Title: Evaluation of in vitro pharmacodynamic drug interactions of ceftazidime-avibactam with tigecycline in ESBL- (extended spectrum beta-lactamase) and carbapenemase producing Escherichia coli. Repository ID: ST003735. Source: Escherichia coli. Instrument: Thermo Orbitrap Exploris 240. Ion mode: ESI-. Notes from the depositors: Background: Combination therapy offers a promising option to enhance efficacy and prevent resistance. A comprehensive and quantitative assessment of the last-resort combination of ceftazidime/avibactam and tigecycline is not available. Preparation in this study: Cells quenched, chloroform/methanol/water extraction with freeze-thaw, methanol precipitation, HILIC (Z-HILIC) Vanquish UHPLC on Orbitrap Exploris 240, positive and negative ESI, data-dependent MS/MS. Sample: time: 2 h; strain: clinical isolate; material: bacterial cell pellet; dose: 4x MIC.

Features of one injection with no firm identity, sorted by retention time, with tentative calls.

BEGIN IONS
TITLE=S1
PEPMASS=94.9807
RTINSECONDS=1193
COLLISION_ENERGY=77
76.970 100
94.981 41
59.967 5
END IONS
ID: The ion is CH3O3S-. A better scan would help confirm this.
Ranked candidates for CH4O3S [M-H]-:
- Methanesulfonic acid, CS(=O)(=O)O (22%)
- C=S(=O)(O)O (5%)
- none of these (73%)
Peak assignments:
- 76.970 CHO2S- (H2O lost)
- 94.981 CH3O3S- precursor

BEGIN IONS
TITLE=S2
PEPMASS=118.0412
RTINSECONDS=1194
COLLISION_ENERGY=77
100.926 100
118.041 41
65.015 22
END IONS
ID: The ion is C6H4N3-. A better scan would help confirm this.

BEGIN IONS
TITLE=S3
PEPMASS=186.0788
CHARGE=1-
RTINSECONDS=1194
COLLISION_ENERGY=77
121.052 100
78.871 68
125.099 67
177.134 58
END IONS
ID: Tentative composition C9H8N5-. Some main peaks are unassigned, so the spectrum may be mixed.
